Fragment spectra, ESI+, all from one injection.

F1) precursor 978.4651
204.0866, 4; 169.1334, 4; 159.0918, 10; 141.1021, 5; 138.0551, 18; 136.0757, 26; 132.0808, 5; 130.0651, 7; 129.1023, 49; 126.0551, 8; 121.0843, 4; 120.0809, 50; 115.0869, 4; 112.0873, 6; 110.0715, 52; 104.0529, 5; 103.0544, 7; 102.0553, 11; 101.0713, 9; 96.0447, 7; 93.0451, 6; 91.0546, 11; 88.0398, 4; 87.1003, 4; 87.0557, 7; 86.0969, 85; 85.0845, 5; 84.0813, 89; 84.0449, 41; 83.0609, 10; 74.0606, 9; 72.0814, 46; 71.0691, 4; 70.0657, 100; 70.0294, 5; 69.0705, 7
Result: Fragments with one fitting formula: 138.0551 C7H8NO2+, 136.0757 C8H10NO+, 129.1023 C6H13N2O+, 120.0809 C8H10N+, 110.0715 C5H8N3+, 86.0969 C5H12N+, 84.0813 C5H10N+, 84.0449 C4H6NO+. Often a marker: 136.0757 (tyrosine immonium), 120.0809 (phenylalanine immonium), 110.0715 (histidine immonium); isomers are possible. Retention time: 360 s.

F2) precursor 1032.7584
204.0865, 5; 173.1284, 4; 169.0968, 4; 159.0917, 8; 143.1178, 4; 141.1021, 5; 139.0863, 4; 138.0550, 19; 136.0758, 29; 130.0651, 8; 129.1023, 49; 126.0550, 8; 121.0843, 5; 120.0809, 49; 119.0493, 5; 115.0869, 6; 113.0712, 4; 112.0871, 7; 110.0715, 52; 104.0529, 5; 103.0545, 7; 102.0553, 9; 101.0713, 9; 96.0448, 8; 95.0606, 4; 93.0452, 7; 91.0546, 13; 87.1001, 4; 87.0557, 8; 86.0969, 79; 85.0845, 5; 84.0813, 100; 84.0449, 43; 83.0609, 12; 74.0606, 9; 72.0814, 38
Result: Fragments with one fitting formula: 138.0550 C7H8NO2+, 136.0758 C8H10NO+, 129.1023 C6H13N2O+, 120.0809 C8H10N+, 110.0715 C5H8N3+, 86.0969 C5H12N+, 84.0813 C5H10N+, 84.0449 C4H6NO+. Often a marker: 136.0758 (tyrosine immonium), 120.0809 (phenylalanine immonium), 110.0715 (histidine immonium); isomers are possible. Retention time: 361 s.

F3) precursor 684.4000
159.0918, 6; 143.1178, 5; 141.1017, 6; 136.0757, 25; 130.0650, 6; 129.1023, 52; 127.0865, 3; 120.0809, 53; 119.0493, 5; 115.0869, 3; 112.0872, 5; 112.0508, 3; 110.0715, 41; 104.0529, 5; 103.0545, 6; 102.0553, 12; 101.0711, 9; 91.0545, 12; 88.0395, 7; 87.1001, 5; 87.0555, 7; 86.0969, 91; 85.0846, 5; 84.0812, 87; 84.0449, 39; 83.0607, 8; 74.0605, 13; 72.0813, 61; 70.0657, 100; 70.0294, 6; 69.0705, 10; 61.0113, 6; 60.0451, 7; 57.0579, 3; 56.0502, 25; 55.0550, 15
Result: Fragments with one fitting formula: 136.0757 C8H10NO+, 129.1023 C6H13N2O+, 120.0809 C8H10N+, 110.0715 C5H8N3+, 86.0969 C5H12N+, 84.0812 C5H10N+, 84.0449 C4H6NO+, 72.0813 C4H10N+. Often a marker: 136.0757 (tyrosine immonium), 120.0809 (phenylalanine immonium), 110.0715 (histidine immonium); isomers are possible. Retention time: 362 s.

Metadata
Organism or sample type: Mus musculus
Acquired on: Q Exactive
Preparation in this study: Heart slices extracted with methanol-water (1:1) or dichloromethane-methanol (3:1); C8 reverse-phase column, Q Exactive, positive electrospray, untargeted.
Method: C8 column, positive mode, Q Exactive
Run type: standard
Study: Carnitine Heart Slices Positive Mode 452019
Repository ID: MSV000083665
